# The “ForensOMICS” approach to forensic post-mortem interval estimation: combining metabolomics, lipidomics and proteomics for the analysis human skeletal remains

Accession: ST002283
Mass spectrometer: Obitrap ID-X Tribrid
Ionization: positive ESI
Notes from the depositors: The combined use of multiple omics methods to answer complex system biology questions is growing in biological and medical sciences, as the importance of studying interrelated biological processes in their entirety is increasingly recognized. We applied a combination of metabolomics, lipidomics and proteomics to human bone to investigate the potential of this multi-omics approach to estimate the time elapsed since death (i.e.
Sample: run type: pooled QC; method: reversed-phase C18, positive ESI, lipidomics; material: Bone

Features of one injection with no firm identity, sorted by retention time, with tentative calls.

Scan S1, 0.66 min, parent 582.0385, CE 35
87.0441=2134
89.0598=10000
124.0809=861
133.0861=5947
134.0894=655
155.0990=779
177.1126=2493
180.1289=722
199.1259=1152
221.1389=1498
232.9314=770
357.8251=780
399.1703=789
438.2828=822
By mass alone: 89.0598 C4H9O2+, 87.0441 C4H7O2+. Often a marker: 89.0598 (polyethylene glycol unit); isomers are possible. Formula: undetermined. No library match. The spectrum may be mixed.

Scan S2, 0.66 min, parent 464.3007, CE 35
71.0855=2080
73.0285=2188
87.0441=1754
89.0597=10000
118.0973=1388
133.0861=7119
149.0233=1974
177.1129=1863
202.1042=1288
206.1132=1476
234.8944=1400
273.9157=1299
Tentative composition C26H42NO6+. This scan alone may not settle the call. Estimated probability 0.86. The spectrum may be mixed.

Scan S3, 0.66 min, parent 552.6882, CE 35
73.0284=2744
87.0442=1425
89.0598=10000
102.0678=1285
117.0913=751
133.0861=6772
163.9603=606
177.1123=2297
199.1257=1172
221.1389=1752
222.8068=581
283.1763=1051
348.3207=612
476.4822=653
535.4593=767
By mass alone: 89.0598 C4H9O2+, 87.0442 C4H7O2+, 73.0284 C3H5O2+. Often a marker: 89.0598 (polyethylene glycol unit); isomers are possible. Formula: undetermined. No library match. The spectrum may be mixed.

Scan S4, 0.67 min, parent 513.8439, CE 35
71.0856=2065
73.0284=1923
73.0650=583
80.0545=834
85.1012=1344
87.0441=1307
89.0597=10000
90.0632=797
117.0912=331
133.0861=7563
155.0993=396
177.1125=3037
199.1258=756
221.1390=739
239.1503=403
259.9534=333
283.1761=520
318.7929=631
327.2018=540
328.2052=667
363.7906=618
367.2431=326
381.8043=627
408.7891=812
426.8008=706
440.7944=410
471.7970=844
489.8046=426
Likely inorganic or metal-containing ion. This scan alone may not settle the call. Estimated probability 0.78. The spectrum may be mixed.

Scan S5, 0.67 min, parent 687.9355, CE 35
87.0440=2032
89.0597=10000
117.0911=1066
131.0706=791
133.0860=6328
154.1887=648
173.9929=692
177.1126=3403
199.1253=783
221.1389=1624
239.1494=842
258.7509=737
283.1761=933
By mass alone: 117.0911 C6H13O2+, 89.0597 C4H9O2+, 87.0440 C4H7O2+. Often a marker: 89.0597 (polyethylene glycol unit); isomers are possible. Formula: undetermined. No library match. The spectrum may be mixed.

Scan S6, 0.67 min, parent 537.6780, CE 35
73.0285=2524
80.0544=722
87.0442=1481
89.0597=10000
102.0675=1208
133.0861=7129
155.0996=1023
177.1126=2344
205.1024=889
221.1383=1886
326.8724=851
By mass alone: 89.0597 C4H9O2+, 87.0442 C4H7O2+, 73.0285 C3H5O2+. Often a marker: 89.0597 (polyethylene glycol unit); isomers are possible. Formula: undetermined. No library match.

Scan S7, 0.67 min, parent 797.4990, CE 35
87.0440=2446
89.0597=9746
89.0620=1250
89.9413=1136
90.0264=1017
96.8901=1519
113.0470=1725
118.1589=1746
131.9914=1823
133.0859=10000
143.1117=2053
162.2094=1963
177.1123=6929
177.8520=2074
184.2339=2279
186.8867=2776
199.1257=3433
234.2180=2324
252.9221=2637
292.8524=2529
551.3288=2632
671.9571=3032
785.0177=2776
By mass alone: 89.0597 C4H9O2+, 87.0440 C4H7O2+. Often a marker: 89.0597 (polyethylene glycol unit); isomers are possible. Formula: undetermined. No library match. The spectrum may be mixed.

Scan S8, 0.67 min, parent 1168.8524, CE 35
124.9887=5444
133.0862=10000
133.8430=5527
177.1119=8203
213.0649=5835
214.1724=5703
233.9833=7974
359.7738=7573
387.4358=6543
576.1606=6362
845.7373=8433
Tentative composition C58H122NO21+.
